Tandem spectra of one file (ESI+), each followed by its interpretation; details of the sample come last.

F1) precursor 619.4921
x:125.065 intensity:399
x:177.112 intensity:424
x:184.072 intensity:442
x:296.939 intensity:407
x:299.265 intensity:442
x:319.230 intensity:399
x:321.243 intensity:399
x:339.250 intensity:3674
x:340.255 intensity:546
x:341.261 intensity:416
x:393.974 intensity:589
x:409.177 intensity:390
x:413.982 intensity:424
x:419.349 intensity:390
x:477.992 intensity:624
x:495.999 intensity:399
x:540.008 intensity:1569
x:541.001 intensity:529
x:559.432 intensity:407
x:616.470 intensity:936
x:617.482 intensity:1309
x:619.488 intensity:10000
Ion formula probably C36H68NaO6+. A better scan would help confirm this. Eluted at 12.2 min.

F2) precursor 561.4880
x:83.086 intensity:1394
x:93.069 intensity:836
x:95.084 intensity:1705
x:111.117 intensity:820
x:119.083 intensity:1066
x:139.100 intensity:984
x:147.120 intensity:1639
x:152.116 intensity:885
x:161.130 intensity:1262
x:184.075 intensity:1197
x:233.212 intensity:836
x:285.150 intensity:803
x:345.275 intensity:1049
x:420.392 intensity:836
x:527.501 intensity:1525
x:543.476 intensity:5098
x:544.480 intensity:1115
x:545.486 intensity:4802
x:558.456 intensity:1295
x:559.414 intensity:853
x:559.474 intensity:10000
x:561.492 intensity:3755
Ion formula probably C36H65O4+. Eluted at 12.1 min.

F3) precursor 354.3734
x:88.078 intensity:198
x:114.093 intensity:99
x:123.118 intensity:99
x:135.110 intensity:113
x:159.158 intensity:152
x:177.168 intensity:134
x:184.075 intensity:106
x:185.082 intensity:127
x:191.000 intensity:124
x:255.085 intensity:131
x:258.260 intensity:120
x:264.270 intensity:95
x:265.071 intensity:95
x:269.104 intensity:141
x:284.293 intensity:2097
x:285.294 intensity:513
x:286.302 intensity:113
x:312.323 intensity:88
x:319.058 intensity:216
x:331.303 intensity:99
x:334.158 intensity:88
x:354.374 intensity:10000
Likely amylamine-C18:0, CCCCCCCCCCCCCCCCCC(=O)NCCCCC or a close isomer (C23H47NO, [M+H]+). (p = 0.74). Eluted at 11.9 min.
Assigned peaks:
354.374: C23H48NO+ (precursor)
284.293: C18H38NO+ (C5H10 lost)

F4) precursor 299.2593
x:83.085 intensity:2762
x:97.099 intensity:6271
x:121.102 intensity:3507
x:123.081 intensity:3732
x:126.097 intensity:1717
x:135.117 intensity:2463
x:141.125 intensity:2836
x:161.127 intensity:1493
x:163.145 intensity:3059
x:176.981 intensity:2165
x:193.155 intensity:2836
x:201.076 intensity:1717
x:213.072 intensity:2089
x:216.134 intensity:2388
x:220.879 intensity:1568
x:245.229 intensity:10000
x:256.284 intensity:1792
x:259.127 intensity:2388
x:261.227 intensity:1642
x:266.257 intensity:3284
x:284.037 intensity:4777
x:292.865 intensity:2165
Low-mass fragments fit 83.085 C6H11+. No confident formula. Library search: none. Eluted at 12.2 min.

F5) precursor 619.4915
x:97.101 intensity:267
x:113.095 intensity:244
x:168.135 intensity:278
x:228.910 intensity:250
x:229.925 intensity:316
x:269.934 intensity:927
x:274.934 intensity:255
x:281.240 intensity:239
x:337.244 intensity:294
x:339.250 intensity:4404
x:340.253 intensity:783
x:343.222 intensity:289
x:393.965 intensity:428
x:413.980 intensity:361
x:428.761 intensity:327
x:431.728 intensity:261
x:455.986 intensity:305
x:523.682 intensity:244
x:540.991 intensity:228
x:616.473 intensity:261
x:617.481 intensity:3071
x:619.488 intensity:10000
Ion formula probably C36H68NaO6+. A better scan would help confirm this. Eluted at 12.1 min.

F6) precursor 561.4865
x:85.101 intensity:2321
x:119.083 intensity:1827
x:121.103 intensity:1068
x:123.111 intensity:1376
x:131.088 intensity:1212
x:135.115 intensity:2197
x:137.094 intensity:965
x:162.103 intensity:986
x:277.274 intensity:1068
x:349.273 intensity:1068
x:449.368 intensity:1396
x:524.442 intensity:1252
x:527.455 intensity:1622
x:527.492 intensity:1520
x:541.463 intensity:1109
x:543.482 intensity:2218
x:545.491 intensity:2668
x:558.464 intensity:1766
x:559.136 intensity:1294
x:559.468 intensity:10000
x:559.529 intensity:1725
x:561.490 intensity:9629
Low-mass fragments fit 162.103 C9H12N3+, 85.101 C6H13+. No confident formula. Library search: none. Eluted at 12.0 min.

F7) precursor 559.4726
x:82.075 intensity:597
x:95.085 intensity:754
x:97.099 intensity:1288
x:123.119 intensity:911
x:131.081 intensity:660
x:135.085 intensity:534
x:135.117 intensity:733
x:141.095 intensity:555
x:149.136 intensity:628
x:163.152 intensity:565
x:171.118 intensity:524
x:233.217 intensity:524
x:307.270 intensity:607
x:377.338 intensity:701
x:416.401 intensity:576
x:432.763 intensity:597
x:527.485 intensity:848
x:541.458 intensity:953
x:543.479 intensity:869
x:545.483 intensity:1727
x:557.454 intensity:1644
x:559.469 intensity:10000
Ion formula probably C36H63O4+. A better scan would help confirm this. Eluted at 12.2 min.

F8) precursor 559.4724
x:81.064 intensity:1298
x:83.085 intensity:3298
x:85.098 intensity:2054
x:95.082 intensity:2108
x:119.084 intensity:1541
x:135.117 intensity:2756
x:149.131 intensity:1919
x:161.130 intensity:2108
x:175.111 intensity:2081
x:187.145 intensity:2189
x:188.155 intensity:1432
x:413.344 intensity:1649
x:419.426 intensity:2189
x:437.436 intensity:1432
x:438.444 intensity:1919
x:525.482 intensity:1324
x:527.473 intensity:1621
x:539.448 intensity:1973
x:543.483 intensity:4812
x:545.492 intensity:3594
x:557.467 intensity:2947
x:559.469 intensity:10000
The ion is C36H63O4+. A better scan would help confirm this. Much of the strong signal is not assigned to this ion. Eluted at 12.1 min.

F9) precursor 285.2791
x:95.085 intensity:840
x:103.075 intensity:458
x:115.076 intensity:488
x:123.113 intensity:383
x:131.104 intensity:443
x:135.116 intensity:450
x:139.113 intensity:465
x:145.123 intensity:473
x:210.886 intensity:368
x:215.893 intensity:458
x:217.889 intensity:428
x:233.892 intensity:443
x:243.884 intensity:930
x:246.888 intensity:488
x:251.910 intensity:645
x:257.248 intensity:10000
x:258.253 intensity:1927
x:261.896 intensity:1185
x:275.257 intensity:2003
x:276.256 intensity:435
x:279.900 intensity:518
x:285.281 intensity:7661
Precursor loses C2H4 to 257.248. No confident formula. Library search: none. Eluted at 12.0 min.

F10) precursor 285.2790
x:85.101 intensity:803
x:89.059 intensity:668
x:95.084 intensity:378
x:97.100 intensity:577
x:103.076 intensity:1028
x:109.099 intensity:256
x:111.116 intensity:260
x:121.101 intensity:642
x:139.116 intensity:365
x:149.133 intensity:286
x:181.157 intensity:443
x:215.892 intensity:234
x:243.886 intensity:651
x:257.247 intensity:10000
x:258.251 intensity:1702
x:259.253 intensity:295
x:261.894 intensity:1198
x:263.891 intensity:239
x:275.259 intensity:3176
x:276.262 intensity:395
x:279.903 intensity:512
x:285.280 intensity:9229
[M+H]+ of C18H36O2; a weak lead is ethyl hexadecanoate, CCCCCCCCCCCCCCCC(=O)OCC or something close to it. Class: Fatty Acyls. (p = 0.69). Eluted at 12.0 min.
Assigned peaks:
285.280: C18H37O2+ (precursor)
257.247: C16H33O2+ (C2H4 lost)
121.101: C9H13+ (C9H24O2 lost)
97.100: C7H13+ (C11H24O2 lost)
85.101: C6H13+
Structure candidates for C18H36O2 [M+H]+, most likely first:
0.69 ethyl hexadecanoate, CCCCCCCCCCCCCCCC(=O)OCC
0.31 none of these

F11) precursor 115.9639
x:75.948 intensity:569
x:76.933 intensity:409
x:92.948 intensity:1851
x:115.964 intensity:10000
Reads as inorganic or metal-containing ion. (p = 0.80). Eluted at 11.9 min.

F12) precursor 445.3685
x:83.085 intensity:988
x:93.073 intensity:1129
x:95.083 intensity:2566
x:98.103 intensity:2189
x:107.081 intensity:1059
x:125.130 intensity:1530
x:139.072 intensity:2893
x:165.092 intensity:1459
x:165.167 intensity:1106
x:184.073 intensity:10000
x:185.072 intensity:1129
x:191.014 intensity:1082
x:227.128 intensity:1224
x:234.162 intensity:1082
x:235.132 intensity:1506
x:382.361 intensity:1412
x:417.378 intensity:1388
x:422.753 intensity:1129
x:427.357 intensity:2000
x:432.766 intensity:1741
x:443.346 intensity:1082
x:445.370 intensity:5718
Precursor loses H2O to 427.357. Low-mass fragments fit 107.081 C3H11N2O2+, 83.085 C6H11+. No confident formula. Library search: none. Eluted at 12.1 min.

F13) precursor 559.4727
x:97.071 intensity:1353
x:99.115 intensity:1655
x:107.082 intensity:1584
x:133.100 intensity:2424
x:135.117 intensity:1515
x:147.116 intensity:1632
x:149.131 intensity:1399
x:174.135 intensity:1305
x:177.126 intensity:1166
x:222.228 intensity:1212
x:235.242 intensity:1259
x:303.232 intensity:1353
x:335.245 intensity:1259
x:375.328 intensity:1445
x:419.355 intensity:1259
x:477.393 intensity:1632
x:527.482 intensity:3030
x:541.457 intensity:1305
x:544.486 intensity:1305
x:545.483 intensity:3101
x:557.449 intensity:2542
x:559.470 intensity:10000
Ion formula probably C36H63O4+. A better scan would help confirm this. Eluted at 11.9 min.

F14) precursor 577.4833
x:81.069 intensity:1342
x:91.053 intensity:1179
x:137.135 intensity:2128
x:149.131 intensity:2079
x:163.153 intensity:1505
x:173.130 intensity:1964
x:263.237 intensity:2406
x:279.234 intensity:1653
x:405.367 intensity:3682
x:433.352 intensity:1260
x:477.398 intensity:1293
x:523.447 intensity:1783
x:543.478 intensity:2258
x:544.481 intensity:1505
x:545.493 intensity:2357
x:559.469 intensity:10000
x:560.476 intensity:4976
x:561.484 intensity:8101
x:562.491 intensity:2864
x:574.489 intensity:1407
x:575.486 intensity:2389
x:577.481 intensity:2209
Ion formula probably C36H65O5+. Eluted at 12.2 min.

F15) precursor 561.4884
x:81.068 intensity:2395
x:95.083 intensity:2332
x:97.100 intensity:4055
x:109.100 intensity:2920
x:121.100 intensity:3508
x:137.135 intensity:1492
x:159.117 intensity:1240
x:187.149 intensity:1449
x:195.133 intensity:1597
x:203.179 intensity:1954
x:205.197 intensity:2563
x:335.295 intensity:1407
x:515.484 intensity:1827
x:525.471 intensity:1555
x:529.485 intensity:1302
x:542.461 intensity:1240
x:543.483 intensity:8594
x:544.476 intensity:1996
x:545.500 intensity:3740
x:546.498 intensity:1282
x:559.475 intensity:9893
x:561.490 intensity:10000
Ion formula probably C36H65O4+. A better scan would help confirm this. Eluted at 12.1 min.

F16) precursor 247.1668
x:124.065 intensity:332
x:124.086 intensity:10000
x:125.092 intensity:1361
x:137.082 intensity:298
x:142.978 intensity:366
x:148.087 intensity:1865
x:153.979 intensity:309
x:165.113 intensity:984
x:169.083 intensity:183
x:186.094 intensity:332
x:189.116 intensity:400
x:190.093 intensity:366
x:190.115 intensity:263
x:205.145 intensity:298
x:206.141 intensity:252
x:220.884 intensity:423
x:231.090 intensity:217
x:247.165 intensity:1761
The ion is C12H19N6+. A better scan would help confirm this. (p = 0.97). Eluted at 12.0 min.
Assigned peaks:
247.165: C12H19N6+ (precursor)
165.113: C8H13N4+ (C4H6N2 lost)
148.087: C8H10N3+ (C4H9N3 lost)
124.086: C6H10N3+ (C6H9N3 lost)

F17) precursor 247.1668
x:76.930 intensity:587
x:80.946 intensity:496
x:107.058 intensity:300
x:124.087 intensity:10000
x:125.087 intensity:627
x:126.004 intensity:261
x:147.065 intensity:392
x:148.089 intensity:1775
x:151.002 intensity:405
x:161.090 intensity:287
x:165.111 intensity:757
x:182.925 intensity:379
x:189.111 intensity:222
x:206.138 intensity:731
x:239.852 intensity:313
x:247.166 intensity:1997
The ion is C12H19N6+. A better scan would help confirm this. (p = 0.97). Eluted at 12.1 min.
Assigned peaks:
247.166: C12H19N6+ (precursor)
124.087: C6H10N3+ (C6H9N3 lost)

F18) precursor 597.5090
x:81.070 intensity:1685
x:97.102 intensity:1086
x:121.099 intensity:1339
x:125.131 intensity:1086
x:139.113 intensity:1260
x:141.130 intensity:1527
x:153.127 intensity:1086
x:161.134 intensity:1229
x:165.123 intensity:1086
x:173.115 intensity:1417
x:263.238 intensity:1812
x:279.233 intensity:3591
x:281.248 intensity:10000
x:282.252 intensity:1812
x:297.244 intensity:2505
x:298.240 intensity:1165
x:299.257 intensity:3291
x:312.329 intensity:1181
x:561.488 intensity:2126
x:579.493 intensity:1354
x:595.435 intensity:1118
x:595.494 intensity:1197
The ion is C36H69O6+. Eluted at 12.0 min.

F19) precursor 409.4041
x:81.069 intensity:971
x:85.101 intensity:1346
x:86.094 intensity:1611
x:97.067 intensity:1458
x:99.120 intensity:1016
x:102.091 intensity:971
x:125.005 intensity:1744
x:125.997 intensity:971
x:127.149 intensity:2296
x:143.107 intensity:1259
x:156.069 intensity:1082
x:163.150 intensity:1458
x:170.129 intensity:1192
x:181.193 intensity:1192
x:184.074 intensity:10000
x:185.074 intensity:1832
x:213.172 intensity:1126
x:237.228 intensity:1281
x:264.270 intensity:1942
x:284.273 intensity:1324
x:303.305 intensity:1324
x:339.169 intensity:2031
Low-mass fragments fit 170.129 C8H16N3O+, 102.091 C5H12NO+, 85.101 C6H13+. No confident formula. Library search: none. Eluted at 12.1 min.

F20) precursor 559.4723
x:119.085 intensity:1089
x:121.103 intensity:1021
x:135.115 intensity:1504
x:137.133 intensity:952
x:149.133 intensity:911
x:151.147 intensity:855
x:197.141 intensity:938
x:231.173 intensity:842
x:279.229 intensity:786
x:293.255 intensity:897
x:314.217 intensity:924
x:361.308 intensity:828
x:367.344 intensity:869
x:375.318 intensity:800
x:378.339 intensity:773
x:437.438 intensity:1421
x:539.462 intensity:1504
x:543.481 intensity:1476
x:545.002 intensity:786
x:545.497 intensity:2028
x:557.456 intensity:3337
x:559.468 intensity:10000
Ion formula probably C36H63O4+. Eluted at 11.9 min.

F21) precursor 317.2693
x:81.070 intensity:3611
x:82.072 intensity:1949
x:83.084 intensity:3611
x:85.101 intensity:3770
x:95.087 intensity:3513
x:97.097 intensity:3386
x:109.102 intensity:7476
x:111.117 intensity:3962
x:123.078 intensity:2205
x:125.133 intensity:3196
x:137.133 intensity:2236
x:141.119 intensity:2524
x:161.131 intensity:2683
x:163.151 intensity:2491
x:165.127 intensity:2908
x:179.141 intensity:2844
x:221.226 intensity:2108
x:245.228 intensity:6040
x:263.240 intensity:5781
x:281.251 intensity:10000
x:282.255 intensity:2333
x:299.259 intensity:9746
The ion is C18H37O4+. A better scan would help confirm this. Eluted at 11.9 min.

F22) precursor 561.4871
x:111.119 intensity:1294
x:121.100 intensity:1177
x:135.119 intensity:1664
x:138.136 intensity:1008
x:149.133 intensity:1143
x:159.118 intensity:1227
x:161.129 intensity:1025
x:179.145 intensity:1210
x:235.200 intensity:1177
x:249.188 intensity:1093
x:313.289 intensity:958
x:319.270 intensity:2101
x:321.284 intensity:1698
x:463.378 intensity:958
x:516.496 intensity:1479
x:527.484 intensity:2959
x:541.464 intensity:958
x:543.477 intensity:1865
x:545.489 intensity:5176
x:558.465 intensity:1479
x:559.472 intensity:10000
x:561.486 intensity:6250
The ion is C36H65O4+. Eluted at 12.1 min.

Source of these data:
Species: Homo sapiens
Acquired on: maXis 4G
Preparation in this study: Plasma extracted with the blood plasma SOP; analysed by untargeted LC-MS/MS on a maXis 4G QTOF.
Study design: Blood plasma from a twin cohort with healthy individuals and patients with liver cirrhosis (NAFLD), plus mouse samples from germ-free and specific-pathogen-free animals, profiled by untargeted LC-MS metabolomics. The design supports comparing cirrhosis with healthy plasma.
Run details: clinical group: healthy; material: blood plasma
Project: Nobel twin study blood plasma
Keywords: blood, serum, twins, NAFLD, Cirrhosis
Accession: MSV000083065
